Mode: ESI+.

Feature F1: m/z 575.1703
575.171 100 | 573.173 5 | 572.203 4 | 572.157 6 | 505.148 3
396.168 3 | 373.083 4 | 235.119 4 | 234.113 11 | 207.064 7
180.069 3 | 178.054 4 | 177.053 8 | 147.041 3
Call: Candidate ion formulas, none certain: C33H29ClN2NaO4+ 0.11. RT 129 s.

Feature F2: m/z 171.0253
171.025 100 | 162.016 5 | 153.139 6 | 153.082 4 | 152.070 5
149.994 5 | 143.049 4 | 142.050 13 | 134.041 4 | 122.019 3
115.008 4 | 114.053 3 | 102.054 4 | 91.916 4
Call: No confident match or formula. RT 27 s.

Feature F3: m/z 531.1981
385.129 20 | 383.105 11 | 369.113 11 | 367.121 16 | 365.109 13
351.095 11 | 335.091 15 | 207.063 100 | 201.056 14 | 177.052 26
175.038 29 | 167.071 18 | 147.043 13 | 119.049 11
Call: Candidate ion formulas, none certain: C26H31N2O10+ 0.08. RT 194 s.

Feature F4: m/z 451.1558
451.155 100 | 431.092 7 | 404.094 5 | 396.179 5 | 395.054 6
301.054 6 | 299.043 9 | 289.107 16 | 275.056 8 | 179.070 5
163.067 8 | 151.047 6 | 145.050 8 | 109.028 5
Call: Unassigned. RT 128 s.

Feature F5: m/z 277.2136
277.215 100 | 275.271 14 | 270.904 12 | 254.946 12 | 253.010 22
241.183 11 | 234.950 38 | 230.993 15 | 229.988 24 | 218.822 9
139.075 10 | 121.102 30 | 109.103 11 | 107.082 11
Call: Tentative composition C18H29O2+. This scan alone may not settle the call. Much of the strong signal is not assigned to this ion. RT 405 s.

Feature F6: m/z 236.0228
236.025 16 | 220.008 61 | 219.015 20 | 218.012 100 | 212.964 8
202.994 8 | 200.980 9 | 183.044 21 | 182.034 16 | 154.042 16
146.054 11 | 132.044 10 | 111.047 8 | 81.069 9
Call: Precursor loses H2O to 218.012. By mass alone: 81.069 C6H9+. RT 64 s.

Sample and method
Organism: Citrus sinensis
MS platform: maXis 4G
Preparation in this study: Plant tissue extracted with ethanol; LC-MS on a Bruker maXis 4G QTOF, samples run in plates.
Hlb disease rating: 3
Genotype: rootstock: Cleopatra Mandarin
Strain: Temple
Material: Roots
Data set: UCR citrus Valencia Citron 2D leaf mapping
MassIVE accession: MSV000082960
